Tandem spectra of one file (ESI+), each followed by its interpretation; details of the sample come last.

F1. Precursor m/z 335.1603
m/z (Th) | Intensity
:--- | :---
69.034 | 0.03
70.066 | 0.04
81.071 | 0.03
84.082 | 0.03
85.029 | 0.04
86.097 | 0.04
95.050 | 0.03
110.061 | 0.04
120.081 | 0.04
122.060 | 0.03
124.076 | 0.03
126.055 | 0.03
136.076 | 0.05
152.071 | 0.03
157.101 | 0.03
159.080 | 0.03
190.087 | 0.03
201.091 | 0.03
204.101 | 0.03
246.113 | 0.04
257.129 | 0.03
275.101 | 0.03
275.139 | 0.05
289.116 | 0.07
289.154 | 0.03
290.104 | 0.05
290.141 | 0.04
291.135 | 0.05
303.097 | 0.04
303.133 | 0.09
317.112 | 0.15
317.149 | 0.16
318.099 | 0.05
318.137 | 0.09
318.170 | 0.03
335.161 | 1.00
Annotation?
Mass differences fit C2H7N to 290.104. Tentative composition C17H23N2O5+. (p = 0.75). tR 3.6 min.

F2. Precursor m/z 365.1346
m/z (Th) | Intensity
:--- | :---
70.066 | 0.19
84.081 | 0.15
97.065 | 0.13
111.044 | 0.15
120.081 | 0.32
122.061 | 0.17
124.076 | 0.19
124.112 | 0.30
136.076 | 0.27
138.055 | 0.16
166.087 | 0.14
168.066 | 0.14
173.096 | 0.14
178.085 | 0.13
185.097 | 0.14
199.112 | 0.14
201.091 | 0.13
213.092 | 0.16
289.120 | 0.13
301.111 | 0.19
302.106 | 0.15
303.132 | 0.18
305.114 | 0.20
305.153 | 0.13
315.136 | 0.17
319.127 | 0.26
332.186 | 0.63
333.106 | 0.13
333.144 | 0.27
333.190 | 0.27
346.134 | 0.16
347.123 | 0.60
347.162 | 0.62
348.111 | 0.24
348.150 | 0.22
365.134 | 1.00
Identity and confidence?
Mass differences fit C2H4O2 to 305.114. Fragments: 305.114 C15H17N2O5+, 136.076 C8H10NO+, 124.112 C8H14N+, 124.076 C7H10NO+, 120.081 C8H10N+, 70.066 C4H8N+. Tentative composition C17H21N2O7+. tR 3.6 min.

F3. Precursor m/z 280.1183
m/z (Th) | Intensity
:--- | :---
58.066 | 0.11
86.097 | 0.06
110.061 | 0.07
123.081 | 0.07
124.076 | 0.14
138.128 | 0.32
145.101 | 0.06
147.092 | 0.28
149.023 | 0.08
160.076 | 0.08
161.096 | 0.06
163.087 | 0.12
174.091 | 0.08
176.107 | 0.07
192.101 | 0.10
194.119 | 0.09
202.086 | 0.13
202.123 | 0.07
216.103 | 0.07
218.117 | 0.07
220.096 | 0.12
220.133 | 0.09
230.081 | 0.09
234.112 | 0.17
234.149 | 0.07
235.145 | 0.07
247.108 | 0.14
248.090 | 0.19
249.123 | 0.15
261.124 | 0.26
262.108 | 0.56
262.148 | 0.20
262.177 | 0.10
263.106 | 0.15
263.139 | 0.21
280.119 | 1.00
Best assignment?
Mass differences fit H2O to 262.108, CH2O2 + H2O to 216.103, C3H2O3 to 194.119. Likely formula C14H17NO5 ([M+H]+, ion C14H18NO5+). tR 3.6 min.

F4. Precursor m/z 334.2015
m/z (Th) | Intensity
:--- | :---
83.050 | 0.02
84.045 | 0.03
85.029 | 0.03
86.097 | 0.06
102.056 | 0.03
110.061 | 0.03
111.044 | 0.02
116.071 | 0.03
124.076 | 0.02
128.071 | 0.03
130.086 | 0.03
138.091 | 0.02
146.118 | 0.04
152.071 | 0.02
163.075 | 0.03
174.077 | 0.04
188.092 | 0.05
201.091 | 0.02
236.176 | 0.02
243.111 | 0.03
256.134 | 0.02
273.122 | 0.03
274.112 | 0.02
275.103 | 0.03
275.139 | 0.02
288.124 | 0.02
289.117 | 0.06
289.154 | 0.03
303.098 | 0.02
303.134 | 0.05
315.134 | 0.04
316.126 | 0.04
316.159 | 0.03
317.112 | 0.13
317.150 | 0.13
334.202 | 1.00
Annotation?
Tentative composition C19H28NO4+. A better scan would help confirm this. tR 3.6 min.

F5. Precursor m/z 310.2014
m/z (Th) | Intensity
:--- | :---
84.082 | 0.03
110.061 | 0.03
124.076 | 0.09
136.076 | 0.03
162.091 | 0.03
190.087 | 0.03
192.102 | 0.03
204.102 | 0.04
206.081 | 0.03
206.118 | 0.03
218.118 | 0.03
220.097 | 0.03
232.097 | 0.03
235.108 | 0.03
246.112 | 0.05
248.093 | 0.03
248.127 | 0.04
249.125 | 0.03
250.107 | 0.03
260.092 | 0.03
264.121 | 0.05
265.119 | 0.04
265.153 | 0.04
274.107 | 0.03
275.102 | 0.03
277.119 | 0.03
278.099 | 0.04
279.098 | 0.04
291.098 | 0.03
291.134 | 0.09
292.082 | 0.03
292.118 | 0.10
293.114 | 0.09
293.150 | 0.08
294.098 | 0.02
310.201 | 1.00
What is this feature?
Tentative composition C17H28NO4+. A better scan would help confirm this. tR 3.6 min.

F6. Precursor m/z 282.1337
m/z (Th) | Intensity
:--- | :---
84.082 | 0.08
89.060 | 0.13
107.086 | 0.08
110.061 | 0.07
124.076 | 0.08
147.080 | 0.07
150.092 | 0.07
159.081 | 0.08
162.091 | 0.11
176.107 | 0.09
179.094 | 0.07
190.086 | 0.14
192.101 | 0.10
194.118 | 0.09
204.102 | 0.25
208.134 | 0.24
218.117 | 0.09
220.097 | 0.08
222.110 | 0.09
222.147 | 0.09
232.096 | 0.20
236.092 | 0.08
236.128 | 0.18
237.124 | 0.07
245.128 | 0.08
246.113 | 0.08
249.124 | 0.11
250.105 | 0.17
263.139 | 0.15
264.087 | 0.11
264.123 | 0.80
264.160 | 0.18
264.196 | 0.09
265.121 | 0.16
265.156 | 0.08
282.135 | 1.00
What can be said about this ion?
Mass differences fit H2O to 264.123, 2 H2O to 246.113, CH2O2 to 236.128, C2H2O3 to 208.134. Likely formula C14H19NO5 ([M+H]+, ion C14H20NO5+). (p = 0.89). tR 3.6 min.

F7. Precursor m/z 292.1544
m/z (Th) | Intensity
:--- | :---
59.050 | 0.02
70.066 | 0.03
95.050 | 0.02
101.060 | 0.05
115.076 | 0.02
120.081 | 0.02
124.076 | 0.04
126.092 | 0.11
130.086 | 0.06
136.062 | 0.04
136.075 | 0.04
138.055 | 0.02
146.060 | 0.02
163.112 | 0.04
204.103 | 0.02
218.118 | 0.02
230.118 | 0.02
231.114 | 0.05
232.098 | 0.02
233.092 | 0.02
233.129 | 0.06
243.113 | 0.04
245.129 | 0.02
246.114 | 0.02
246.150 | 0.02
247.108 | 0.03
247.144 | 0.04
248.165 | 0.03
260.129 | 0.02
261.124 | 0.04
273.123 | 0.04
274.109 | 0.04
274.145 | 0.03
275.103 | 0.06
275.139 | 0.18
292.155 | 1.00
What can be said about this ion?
Mass differences fit H2O to 274.145, CH4O to 260.129, CO2 to 248.165, C5H7NO3 to 163.112. Likely formula C16H21NO4 ([M+H]+, ion C16H22NO4+). A better scan would help confirm this. (p = 0.71). tR 3.6 min.

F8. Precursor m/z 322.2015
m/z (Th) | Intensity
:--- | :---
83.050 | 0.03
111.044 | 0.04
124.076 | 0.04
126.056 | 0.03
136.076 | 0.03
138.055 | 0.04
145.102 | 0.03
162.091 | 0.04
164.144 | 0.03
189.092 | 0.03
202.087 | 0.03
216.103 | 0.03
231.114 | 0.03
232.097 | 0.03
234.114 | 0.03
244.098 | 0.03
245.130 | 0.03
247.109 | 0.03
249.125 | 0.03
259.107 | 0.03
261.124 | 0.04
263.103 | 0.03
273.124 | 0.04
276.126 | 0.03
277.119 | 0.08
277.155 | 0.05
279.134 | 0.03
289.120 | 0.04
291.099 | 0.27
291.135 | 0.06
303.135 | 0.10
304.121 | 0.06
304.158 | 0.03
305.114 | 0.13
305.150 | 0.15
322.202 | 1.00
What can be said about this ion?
Tentative composition C18H28NO4+. tR 3.6 min.

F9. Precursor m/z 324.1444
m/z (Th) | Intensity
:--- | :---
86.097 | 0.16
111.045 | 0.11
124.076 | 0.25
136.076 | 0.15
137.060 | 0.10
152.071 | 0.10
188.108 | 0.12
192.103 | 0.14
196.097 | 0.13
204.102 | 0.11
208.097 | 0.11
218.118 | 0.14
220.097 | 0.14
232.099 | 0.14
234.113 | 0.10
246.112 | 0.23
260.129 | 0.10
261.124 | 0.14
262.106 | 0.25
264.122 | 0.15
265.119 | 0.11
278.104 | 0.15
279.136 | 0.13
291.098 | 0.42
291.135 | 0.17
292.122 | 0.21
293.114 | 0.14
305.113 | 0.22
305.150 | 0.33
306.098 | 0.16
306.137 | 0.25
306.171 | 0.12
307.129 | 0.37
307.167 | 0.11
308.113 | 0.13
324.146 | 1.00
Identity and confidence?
Mass differences fit C2H6O to 278.104, CH2O2 + H2O to 260.129, C5H8O4 to 192.103. The ion is C16H22NO6+. A better scan would help confirm this. tR 3.6 min.

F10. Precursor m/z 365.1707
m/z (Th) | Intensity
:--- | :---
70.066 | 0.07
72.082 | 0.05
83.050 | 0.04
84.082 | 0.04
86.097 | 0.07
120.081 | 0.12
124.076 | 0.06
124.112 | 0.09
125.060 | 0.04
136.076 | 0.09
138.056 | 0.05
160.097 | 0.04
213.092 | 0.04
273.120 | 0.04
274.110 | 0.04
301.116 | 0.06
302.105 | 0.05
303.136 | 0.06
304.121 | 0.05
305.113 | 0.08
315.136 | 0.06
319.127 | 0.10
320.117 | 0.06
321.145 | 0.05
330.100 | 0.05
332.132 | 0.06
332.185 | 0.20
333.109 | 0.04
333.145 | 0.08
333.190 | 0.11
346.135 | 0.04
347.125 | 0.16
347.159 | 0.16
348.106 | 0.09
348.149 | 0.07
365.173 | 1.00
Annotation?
Mass differences fit CH4O to 333.145. The ion is C18H25N2O6+. A better scan would help confirm this. tR 3.6 min.

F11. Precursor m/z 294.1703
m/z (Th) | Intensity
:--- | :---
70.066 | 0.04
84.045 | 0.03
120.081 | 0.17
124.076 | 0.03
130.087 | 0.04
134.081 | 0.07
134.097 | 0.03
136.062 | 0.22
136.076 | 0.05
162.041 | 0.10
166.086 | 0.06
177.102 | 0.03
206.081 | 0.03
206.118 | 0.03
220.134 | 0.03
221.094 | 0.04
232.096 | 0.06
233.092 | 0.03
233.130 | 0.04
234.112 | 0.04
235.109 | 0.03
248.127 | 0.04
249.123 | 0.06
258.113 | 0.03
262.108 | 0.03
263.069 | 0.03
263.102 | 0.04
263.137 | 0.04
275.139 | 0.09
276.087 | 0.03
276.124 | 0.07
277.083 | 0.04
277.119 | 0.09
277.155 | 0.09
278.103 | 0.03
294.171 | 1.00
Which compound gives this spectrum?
The ion is C16H24NO4+. A better scan would help confirm this. tR 3.6 min.

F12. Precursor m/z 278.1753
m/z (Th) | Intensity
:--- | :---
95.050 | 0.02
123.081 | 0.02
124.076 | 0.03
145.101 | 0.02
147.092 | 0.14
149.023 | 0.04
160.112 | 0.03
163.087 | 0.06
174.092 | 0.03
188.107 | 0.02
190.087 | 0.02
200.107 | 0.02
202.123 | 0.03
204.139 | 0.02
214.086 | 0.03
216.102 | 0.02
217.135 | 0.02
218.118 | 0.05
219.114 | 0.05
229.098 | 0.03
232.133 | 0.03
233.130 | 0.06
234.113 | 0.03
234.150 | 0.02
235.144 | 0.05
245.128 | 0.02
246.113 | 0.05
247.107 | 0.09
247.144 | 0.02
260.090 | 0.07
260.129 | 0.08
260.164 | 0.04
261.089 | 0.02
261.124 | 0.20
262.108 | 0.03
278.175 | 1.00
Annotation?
Mass differences fit C2H6O to 232.133. Fragment formulas: 218.118 C13H16NO2+, 149.023 C8H5O3+. Tentative composition C16H24NO3+. tR 3.6 min.

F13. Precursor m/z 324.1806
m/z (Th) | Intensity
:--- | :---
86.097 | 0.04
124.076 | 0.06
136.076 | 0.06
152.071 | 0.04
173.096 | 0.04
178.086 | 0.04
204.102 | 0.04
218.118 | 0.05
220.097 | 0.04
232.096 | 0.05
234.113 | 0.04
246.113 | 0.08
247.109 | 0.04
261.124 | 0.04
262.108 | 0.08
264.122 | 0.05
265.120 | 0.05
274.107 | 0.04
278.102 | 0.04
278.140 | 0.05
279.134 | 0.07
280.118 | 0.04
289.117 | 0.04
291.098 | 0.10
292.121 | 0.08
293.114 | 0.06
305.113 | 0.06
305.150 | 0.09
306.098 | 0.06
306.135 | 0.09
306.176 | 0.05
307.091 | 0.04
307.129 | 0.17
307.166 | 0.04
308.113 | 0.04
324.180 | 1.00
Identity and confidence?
Mass differences fit C2H6O to 278.140. Tentative composition C17H26NO5+. Another ion of the same compound would help confirm this. tR 3.6 min.

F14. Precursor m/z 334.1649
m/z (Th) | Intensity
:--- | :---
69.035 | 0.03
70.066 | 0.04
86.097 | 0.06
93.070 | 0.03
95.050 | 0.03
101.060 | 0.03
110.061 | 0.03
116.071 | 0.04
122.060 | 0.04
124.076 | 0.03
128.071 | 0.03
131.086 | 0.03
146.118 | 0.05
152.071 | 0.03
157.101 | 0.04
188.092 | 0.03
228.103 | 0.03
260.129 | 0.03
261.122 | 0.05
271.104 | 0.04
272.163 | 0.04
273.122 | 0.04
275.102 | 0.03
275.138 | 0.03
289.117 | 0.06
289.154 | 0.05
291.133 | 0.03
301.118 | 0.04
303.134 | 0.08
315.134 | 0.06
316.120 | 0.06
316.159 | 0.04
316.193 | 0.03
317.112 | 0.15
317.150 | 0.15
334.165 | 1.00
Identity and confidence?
Mass differences fit C8H13NO5 to 131.086. Tentative composition C18H24NO5+. tR 3.6 min.

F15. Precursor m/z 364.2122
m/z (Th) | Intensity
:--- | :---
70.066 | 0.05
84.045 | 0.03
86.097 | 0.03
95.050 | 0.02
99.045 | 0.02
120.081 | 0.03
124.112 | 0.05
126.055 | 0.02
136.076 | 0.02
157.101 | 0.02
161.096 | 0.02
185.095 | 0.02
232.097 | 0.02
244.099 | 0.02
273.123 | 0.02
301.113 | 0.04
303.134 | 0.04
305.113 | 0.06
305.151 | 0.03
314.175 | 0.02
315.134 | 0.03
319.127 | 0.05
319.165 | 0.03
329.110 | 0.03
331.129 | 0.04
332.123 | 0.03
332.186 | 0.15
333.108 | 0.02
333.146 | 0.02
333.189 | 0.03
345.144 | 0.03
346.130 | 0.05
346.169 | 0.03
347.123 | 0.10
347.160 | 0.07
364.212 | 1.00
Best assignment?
Mass differences fit CH4O to 332.186. Peaks explained: 332.186 C19H26NO4+, 124.112 C8H14N+, 70.066 C4H8N+. Tentative composition C20H30NO5+. tR 3.6 min.

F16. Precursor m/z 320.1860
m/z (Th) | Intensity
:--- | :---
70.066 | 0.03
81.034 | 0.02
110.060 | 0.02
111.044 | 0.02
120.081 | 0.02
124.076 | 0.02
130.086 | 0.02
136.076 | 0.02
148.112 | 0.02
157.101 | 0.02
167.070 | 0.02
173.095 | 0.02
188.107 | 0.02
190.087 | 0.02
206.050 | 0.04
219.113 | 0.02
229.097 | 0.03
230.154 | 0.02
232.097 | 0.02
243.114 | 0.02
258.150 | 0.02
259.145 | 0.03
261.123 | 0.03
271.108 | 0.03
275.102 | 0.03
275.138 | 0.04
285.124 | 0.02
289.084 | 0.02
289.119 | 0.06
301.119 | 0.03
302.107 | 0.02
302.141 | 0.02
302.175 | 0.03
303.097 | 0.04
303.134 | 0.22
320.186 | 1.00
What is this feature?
Likely metal adduct ion. (p = 0.52). tR 3.6 min.

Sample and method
Source given for the study: environmental samples
Sample: extract: PPL solid-phase extraction; method: laboratory 12; material: algae extract 15% in marine DOM
Title: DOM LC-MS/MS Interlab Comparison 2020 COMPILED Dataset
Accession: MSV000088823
